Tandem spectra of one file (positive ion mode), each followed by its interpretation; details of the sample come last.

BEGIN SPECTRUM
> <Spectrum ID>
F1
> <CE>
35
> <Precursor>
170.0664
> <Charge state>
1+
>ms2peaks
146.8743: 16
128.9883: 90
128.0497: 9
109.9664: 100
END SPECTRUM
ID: Likely magnesium adduct ion: MgC7H11N2Na+. A better scan would help confirm this. Eluted at 5.1 min.

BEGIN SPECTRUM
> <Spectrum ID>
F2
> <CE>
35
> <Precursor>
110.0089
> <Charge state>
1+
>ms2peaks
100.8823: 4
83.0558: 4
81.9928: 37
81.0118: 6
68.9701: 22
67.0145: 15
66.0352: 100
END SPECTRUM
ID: Reads as inorganic or metal-containing ion. A better scan would help confirm this. Eluted at 5.1 min.

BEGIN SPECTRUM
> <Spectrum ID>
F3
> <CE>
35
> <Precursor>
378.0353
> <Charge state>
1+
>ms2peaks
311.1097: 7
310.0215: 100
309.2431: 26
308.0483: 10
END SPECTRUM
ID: Reads as inorganic or metal-containing ion. A better scan would help confirm this. Eluted at 5.2 min.

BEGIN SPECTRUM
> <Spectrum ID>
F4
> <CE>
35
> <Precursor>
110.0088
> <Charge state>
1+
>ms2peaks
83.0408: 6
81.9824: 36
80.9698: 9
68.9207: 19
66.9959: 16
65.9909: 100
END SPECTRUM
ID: Reads as inorganic or metal-containing ion. A better scan would help confirm this. Eluted at 5.2 min.

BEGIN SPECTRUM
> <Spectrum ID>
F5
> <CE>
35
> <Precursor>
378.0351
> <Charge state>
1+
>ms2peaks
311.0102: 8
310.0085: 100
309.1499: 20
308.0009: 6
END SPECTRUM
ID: Reads as inorganic or metal-containing ion. A better scan would help confirm this. Eluted at 5.2 min.

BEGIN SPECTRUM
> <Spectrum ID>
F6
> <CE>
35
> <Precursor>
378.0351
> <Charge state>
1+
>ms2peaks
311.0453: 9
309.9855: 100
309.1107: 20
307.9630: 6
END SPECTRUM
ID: Reads as inorganic or metal-containing ion. Eluted at 5.2 min.

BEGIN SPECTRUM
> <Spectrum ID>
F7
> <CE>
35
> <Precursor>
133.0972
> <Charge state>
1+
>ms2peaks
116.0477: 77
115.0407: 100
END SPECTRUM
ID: Tentative composition C5H13N2O2+. Some main peaks are unassigned, so the spectrum may be mixed. Eluted at 5.2 min.

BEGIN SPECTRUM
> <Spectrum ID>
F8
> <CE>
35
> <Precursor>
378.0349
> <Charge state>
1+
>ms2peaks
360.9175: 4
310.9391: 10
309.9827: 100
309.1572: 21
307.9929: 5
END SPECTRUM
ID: Reads as inorganic or metal-containing ion. Eluted at 5.3 min.

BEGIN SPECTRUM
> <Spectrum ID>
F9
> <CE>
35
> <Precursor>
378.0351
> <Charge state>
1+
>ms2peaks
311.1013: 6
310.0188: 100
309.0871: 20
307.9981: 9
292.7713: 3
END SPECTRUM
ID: Reads as inorganic or metal-containing ion. A better scan would help confirm this. Eluted at 5.3 min.

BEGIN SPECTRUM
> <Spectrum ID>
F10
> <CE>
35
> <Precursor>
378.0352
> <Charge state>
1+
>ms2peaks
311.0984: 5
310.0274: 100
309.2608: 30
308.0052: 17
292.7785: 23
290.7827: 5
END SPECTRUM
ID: Reads as inorganic or metal-containing ion. A better scan would help confirm this. Eluted at 5.3 min.

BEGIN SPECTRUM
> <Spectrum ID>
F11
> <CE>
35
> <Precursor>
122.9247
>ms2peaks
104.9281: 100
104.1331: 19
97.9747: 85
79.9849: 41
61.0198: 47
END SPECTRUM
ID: Reads as inorganic or metal-containing ion. Eluted at 5.4 min.

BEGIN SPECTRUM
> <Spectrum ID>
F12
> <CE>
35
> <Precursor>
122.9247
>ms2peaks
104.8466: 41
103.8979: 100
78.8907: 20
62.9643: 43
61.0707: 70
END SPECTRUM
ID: Reads as inorganic or metal-containing ion. Eluted at 5.4 min.

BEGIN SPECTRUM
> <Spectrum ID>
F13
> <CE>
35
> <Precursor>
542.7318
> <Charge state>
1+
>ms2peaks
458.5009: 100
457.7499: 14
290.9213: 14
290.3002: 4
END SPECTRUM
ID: Reads as inorganic or metal-containing ion. Eluted at 5.4 min.

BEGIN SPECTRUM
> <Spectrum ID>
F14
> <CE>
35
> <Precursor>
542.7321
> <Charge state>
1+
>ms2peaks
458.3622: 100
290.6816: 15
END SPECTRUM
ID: Reads as inorganic or metal-containing ion. A better scan would help confirm this. Eluted at 5.5 min.

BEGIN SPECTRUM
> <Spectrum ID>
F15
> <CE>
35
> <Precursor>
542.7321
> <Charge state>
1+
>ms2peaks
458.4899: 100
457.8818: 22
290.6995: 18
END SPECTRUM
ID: Reads as inorganic or metal-containing ion. A better scan would help confirm this. Eluted at 5.5 min.

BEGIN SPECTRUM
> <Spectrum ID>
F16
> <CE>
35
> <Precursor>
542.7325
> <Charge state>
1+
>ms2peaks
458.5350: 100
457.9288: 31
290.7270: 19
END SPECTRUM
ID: Reads as inorganic or metal-containing ion. Eluted at 5.5 min.

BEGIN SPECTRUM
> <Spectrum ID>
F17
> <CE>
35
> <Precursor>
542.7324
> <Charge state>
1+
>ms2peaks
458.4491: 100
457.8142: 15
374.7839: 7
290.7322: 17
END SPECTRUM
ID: Reads as inorganic or metal-containing ion. A better scan would help confirm this. Eluted at 5.6 min.

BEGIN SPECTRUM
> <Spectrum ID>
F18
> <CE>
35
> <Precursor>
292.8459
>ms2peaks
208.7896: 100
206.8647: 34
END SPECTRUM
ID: Reads as inorganic or metal-containing ion. Eluted at 5.6 min.

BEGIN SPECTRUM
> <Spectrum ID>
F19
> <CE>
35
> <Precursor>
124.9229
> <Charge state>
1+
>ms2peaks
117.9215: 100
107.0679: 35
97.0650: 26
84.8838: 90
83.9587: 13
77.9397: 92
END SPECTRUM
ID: Reads as inorganic or metal-containing ion. Eluted at 5.7 min.

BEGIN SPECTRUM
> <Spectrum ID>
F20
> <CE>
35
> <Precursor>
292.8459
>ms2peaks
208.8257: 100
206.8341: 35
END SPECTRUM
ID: Reads as inorganic or metal-containing ion. Eluted at 5.7 min.

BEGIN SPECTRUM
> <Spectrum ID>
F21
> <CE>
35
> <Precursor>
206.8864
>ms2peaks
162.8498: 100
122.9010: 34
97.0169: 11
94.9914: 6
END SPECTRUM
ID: Reads as inorganic or metal-containing ion. Eluted at 5.7 min.

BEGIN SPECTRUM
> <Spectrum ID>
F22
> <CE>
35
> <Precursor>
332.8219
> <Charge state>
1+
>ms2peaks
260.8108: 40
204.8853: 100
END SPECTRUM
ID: Reads as inorganic or metal-containing ion. Eluted at 5.8 min.

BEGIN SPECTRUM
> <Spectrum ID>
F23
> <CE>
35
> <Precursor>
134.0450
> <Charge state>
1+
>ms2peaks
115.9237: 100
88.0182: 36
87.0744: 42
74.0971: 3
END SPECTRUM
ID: Tentative composition C4H8NO4+. A better scan would help confirm this. Some main peaks are unassigned, so the spectrum may be mixed. Eluted at 5.8 min.

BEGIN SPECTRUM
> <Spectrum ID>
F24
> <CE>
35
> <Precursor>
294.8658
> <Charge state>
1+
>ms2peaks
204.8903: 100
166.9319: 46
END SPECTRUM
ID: Reads as inorganic or metal-containing ion. Eluted at 5.8 min.

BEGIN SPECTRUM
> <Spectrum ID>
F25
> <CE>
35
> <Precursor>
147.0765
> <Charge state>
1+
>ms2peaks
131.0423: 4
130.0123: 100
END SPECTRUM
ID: Tentative composition C5H11N2O3+. Another ion of the same compound would help confirm this. Some main peaks are unassigned, so the spectrum may be mixed. Eluted at 5.8 min.

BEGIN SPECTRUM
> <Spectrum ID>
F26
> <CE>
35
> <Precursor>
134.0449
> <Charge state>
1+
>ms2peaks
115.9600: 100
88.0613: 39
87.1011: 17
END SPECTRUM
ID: Tentative composition C4H8NO4+. A better scan would help confirm this. Some main peaks are unassigned, so the spectrum may be mixed. Eluted at 5.8 min.

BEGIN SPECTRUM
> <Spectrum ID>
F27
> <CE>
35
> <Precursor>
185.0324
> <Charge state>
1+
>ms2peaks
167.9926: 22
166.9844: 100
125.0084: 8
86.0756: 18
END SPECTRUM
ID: Tentative composition C5H10KN2O3+. Another ion of the same compound would help confirm this. Some main peaks are unassigned, so the spectrum may be mixed. Eluted at 5.9 min.

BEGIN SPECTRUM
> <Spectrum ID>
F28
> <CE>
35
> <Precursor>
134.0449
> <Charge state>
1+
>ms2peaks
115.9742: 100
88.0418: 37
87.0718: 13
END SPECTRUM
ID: Tentative composition C4H8NO4+. A better scan would help confirm this. Some main peaks are unassigned, so the spectrum may be mixed. Eluted at 5.9 min.

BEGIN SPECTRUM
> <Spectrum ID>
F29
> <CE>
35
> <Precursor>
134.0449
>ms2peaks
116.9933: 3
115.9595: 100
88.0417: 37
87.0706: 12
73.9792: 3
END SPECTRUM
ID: Tentative composition C4H8NO4+. Some main peaks are unassigned, so the spectrum may be mixed. Eluted at 5.9 min.

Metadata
Listed for the study as a whole: Jatropha curcas, blank sample
Instrument: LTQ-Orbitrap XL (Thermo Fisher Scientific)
Sample: isolate: KDRI2022_SE15_JC0004; organism: Jatropha curcas; tissue: fruit
Project: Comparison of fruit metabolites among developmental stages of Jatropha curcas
